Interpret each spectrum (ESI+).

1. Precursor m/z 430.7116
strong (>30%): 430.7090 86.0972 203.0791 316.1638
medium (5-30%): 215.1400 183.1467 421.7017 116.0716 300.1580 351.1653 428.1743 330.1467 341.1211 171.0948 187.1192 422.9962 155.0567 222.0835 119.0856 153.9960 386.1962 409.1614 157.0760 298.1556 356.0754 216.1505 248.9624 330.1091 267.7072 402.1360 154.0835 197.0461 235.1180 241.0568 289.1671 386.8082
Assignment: Small ions: 157.0760 C10H9N2+, 119.0856 C9H11+, 86.0972 C5H12N+. Commonly read as 86.0972 (leucine or isoleucine immonium), though other structures fit. Eluted at 2.7 min.

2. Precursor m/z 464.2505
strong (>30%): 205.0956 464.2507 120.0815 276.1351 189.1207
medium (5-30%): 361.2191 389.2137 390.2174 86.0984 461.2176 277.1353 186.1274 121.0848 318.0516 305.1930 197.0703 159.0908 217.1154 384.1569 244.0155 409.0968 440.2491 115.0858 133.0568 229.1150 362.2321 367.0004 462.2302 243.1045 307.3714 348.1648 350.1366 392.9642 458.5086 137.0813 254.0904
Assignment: Small ions: 159.0908 C10H11N2+, 120.0815 C8H10N+, 115.0858 C5H11N2O+. Commonly read as 120.0815 (phenylalanine immonium), though other structures fit. Eluted at 2.5 min.

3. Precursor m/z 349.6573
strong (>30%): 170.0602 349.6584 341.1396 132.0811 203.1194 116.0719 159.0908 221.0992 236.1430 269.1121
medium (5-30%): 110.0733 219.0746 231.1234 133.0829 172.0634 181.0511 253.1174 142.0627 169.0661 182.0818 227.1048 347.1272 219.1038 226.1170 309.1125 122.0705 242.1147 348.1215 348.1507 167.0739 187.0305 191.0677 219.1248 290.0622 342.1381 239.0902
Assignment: Small ions: 132.0811 C9H10N+, 122.0705 C6H8N3+. Eluted at 2.3 min.

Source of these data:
Organism or sample type: Mus musculus
MS platform: maXis
Study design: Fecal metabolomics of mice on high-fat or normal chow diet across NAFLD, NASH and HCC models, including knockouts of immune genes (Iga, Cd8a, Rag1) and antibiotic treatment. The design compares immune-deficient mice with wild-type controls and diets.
Run details: extract: ethanol-water (9:1); genotype: wild type; strain: C57Bl/6; health: NASH, obesity, HCC; treatment: high-fat diet; method: reverse phase C18, ESI positive, maXis Impact HD; antibiotics: none; time: 11 months; material: feces
Data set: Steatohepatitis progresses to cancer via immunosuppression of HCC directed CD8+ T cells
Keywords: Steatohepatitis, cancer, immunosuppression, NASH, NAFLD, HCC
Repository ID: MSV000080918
